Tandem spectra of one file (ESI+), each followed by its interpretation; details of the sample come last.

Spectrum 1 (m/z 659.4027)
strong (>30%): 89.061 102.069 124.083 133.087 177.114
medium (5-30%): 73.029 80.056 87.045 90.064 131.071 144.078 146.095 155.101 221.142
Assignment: Low-mass fragments fit 89.061 C4H9O2+, 87.045 C4H7O2+, 73.029 C3H5O2+. Commonly read as 89.061 (polyethylene glycol unit), though other structures fit. RT 275 s.

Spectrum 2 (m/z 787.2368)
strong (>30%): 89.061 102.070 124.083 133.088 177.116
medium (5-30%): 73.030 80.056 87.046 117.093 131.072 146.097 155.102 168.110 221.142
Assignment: Low-mass fragments fit 117.093 C6H13O2+, 89.061 C4H9O2+, 87.046 C4H7O2+, 73.030 C3H5O2+. Commonly read as 89.061 (polyethylene glycol unit), though other structures fit. RT 279 s.

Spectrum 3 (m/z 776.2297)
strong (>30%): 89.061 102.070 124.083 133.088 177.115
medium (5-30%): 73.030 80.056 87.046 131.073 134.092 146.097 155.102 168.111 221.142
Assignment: Low-mass fragments fit 89.061 C4H9O2+, 87.046 C4H7O2+, 73.030 C3H5O2+. Commonly read as 89.061 (polyethylene glycol unit), though other structures fit. RT 279 s.

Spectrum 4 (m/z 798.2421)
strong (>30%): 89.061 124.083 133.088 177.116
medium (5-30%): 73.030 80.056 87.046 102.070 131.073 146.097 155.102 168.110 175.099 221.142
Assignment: Low-mass fragments fit 89.061 C4H9O2+, 87.046 C4H7O2+, 73.030 C3H5O2+. Commonly read as 89.061 (polyethylene glycol unit), though other structures fit. RT 279 s.

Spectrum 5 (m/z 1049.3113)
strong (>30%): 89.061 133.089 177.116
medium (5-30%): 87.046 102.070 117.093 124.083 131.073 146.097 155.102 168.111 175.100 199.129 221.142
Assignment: Low-mass fragments fit 117.093 C6H13O2+, 89.061 C4H9O2+, 87.046 C4H7O2+. Commonly read as 89.061 (polyethylene glycol unit), though other structures fit. RT 280 s.

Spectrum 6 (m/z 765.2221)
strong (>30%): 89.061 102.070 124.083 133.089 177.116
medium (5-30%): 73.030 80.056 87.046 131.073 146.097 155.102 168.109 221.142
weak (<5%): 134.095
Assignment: Low-mass fragments fit 89.061 C4H9O2+, 73.030 C3H5O2+. Commonly read as 89.061 (polyethylene glycol unit), though other structures fit. RT 280 s.

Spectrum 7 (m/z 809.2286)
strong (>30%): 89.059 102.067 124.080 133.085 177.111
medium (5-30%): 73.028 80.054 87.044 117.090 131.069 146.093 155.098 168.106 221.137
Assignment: Low-mass fragments fit 89.059 C4H9O2+, 87.044 C4H7O2+, 73.028 C3H5O2+. Commonly read as 89.059 (polyethylene glycol unit), though other structures fit. RT 280 s.

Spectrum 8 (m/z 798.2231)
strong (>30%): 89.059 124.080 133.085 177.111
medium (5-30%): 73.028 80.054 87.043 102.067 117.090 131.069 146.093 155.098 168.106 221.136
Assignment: Low-mass fragments fit 89.059 C4H9O2+, 87.043 C4H7O2+, 73.028 C3H5O2+. Commonly read as 89.059 (polyethylene glycol unit), though other structures fit. RT 281 s.

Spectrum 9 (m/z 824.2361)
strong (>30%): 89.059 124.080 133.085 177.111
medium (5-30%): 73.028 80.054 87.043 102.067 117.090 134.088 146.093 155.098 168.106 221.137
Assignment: Low-mass fragments fit 89.059 C4H9O2+, 87.043 C4H7O2+, 73.028 C3H5O2+. Commonly read as 89.059 (polyethylene glycol unit), though other structures fit. RT 281 s.

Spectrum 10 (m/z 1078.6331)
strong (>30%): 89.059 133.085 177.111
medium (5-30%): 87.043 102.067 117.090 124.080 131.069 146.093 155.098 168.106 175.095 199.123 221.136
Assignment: Low-mass fragments fit 89.059 C4H9O2+, 87.043 C4H7O2+. Commonly read as 89.059 (polyethylene glycol unit), though other structures fit. RT 281 s.

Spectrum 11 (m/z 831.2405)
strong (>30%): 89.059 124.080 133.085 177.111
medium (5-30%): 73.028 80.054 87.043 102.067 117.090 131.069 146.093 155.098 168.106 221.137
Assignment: Low-mass fragments fit 89.059 C4H9O2+, 87.043 C4H7O2+, 73.028 C3H5O2+. Commonly read as 89.059 (polyethylene glycol unit), though other structures fit. RT 282 s.

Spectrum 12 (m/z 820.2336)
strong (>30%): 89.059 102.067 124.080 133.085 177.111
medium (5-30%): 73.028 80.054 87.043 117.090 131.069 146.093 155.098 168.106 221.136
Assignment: Low-mass fragments fit 89.059 C4H9O2+, 87.043 C4H7O2+, 73.028 C3H5O2+. Commonly read as 89.059 (polyethylene glycol unit), though other structures fit. RT 282 s.

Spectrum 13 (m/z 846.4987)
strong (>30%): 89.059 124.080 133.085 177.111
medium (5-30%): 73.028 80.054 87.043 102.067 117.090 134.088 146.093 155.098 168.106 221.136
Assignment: Low-mass fragments fit 89.059 C4H9O2+, 87.043 C4H7O2+, 73.028 C3H5O2+. Commonly read as 89.059 (polyethylene glycol unit), though other structures fit. RT 283 s.

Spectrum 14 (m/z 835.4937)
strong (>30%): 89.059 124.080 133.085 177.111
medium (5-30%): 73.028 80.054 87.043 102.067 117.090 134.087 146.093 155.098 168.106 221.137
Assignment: Low-mass fragments fit 89.059 C4H9O2+, 87.043 C4H7O2+, 73.028 C3H5O2+. Commonly read as 89.059 (polyethylene glycol unit), though other structures fit. RT 283 s.

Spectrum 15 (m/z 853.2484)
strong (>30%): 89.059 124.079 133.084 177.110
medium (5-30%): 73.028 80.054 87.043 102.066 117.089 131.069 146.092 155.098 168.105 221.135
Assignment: Low-mass fragments fit 89.059 C4H9O2+, 87.043 C4H7O2+, 73.028 C3H5O2+. Commonly read as 89.059 (polyethylene glycol unit), though other structures fit. RT 284 s.

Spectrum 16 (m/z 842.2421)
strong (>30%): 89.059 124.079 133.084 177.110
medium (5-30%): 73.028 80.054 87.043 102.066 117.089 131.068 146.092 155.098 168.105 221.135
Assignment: Low-mass fragments fit 89.059 C4H9O2+, 87.043 C4H7O2+, 73.028 C3H5O2+. Commonly read as 89.059 (polyethylene glycol unit), though other structures fit. RT 284 s.

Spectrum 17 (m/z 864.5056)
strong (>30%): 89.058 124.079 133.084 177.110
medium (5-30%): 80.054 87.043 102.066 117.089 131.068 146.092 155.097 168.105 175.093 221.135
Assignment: Low-mass fragments fit 89.058 C4H9O2+, 87.043 C4H7O2+. Commonly read as 89.058 (polyethylene glycol unit), though other structures fit. RT 284 s.

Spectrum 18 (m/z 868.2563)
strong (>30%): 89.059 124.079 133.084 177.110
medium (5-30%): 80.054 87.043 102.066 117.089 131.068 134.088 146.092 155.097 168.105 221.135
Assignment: Low-mass fragments fit 89.059 C4H9O2+, 87.043 C4H7O2+. Commonly read as 89.059 (polyethylene glycol unit), though other structures fit. RT 284 s.

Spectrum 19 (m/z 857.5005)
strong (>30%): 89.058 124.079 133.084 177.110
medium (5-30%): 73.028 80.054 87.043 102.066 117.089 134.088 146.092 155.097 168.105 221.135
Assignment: Low-mass fragments fit 89.058 C4H9O2+, 87.043 C4H7O2+, 73.028 C3H5O2+. Commonly read as 89.058 (polyethylene glycol unit), though other structures fit. RT 285 s.

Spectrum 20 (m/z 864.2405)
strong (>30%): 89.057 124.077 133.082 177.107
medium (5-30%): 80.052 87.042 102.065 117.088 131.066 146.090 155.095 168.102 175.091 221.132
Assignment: Low-mass fragments fit 102.065 C3H8N3O+. RT 286 s.

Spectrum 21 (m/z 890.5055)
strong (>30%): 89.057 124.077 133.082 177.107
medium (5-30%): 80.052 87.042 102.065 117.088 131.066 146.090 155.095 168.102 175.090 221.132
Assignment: Low-mass fragments fit 102.065 C3H8N3O+. RT 286 s.

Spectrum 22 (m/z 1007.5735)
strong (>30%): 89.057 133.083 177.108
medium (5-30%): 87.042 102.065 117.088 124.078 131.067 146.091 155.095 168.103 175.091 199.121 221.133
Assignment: Low-mass fragments fit 124.078 C7H10NO+. RT 297 s.

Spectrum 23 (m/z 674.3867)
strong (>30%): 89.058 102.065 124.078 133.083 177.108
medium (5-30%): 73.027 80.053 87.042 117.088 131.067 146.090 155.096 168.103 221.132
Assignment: Low-mass fragments fit 124.078 C7H10NO+, 73.027 C3H5O2+. RT 297 s.

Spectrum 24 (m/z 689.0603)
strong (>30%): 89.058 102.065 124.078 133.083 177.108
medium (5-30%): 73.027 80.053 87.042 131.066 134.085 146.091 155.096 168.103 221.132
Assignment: Low-mass fragments fit 124.078 C7H10NO+, 73.027 C3H5O2+. RT 297 s.

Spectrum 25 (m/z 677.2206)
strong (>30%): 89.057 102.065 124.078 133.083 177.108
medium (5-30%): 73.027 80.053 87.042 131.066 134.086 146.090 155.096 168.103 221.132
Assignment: Low-mass fragments fit 124.078 C7H10NO+, 73.027 C3H5O2+. RT 298 s.

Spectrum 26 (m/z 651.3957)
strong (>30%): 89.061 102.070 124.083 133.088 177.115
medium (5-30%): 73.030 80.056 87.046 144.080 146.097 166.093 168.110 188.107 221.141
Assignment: Low-mass fragments fit 89.061 C4H9O2+, 87.046 C4H7O2+, 73.030 C3H5O2+. Commonly read as 89.061 (polyethylene glycol unit), though other structures fit. RT 309 s.

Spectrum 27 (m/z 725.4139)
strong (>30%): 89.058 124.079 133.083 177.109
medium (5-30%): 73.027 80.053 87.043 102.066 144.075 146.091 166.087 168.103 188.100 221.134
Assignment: Low-mass fragments fit 89.058 C4H9O2+, 87.043 C4H7O2+, 73.027 C3H5O2+. Commonly read as 89.058 (polyethylene glycol unit), though other structures fit. RT 311 s.

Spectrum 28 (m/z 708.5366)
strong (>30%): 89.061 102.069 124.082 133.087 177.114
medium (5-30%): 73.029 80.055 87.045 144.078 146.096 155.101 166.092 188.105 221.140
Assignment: Low-mass fragments fit 89.061 C4H9O2+, 87.045 C4H7O2+, 73.029 C3H5O2+. Commonly read as 89.061 (polyethylene glycol unit), though other structures fit. RT 313 s.

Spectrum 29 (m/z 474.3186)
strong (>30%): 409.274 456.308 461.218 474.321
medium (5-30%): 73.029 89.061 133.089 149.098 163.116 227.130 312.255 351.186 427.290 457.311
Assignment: Losses from the precursor: H2O to 456.308. Low-mass fragments fit 89.061 C4H9O2+, 73.029 C3H5O2+. Commonly read as 89.061 (polyethylene glycol unit), though other structures fit. RT 313 s.

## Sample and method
Organism or sample type: Homo sapiens
Mass spectrometer: impact
Clinical group: type 1 diabetes
Method: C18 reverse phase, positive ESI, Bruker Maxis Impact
Material: feces
Extract: methanol-water (1:1)
Project: SEED Grants - - Fecal
